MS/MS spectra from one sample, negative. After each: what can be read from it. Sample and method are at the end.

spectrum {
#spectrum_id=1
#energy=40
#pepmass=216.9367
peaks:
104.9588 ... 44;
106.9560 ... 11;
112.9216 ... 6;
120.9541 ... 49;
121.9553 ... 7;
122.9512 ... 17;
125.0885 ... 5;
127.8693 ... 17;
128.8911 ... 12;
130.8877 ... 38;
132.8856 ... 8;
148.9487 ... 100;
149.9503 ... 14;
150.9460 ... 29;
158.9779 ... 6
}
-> Likely inorganic or metal-containing ion. It comes off at 5.8 min.

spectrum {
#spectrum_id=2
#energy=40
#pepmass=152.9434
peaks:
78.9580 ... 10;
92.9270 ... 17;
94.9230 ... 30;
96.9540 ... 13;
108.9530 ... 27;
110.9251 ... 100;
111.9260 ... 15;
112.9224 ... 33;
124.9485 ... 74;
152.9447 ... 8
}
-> Likely inorganic or metal-containing ion. The spectrum may be mixed. It comes off at 5.8 min.

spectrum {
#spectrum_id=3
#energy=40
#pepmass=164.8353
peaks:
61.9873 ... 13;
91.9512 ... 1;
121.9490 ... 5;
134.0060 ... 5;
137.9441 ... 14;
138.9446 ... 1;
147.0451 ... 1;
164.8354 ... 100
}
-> Likely inorganic or metal-containing ion. It comes off at 5.8 min.

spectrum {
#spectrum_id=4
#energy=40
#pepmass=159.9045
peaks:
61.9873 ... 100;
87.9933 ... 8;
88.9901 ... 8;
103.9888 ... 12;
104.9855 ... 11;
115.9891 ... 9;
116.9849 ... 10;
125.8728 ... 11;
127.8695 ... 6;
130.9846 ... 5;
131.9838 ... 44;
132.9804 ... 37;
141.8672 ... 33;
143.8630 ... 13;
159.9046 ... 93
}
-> Likely inorganic or metal-containing ion. It comes off at 5.8 min.

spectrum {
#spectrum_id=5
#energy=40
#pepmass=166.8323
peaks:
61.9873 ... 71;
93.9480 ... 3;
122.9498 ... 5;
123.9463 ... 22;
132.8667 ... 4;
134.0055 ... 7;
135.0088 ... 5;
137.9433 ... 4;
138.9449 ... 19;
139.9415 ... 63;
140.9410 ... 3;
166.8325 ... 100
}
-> Likely inorganic or metal-containing ion. It comes off at 5.8 min.

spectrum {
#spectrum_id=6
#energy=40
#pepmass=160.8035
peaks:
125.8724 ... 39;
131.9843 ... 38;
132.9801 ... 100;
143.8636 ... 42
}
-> Likely inorganic or metal-containing ion. The spectrum may be mixed. It comes off at 5.8 min.

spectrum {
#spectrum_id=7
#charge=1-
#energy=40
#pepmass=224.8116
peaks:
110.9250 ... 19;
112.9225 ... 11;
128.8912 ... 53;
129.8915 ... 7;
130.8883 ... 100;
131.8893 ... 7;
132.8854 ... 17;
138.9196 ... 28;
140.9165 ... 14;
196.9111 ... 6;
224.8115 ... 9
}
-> Likely inorganic or metal-containing ion. It comes off at 5.8 min.

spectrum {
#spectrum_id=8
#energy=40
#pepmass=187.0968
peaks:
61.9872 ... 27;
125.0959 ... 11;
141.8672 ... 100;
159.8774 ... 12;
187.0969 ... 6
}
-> Likely inorganic or metal-containing ion. The spectrum may be mixed. It comes off at 5.8 min.

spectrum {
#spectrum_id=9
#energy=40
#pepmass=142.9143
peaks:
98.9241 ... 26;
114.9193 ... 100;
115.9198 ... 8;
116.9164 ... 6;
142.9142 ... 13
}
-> Likely inorganic or metal-containing ion. It comes off at 5.8 min.

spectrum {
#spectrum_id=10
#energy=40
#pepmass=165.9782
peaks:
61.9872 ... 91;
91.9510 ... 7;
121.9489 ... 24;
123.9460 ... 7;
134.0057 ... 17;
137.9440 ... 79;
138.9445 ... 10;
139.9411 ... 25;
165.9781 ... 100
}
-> Likely inorganic or metal-containing ion. The spectrum may be mixed. It comes off at 5.8 min.

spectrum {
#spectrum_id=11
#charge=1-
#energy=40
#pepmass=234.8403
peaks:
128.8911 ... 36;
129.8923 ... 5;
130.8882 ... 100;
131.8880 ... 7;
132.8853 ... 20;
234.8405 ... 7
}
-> Likely inorganic or metal-containing ion. It comes off at 5.8 min.

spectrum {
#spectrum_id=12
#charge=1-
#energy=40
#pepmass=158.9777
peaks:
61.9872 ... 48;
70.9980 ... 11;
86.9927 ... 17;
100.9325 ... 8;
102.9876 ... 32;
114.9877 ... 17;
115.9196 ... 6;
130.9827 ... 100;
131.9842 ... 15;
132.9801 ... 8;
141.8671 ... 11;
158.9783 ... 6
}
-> Likely inorganic or metal-containing ion. This scan alone may not settle the call. It comes off at 5.8 min.

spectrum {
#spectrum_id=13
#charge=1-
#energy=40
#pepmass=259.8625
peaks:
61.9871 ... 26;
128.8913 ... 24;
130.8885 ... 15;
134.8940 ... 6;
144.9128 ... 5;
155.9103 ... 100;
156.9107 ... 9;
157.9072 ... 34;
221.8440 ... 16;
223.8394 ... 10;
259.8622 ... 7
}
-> Likely inorganic or metal-containing ion. It comes off at 5.8 min.

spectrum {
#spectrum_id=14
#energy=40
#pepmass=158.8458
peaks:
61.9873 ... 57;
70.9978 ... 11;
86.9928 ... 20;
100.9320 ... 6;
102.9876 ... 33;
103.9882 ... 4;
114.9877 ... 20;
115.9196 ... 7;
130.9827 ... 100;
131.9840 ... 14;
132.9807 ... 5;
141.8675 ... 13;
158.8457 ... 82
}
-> Likely inorganic or metal-containing ion. This scan alone may not settle the call. The spectrum may be mixed. It comes off at 5.8 min.

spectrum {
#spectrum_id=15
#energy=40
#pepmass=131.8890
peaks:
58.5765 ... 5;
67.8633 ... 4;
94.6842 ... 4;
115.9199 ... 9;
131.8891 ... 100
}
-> Likely inorganic or metal-containing ion. This scan alone may not settle the call. It comes off at 5.8 min.

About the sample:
Species: Homo sapiens
Acquired on: Thermo Q Exactive HF-X Orbitrap
Genotype: non-targeting control shRNA
Strain: SNU-668 Erastin-resistant
Method: negative ion mode
Material: gastric cancer cells
Sample: sample source: NC6; chromatography: Reversed phase; ACQUITY UPLC HSS T3 (100 x 2.1 mm, 1.8 µm)
Project: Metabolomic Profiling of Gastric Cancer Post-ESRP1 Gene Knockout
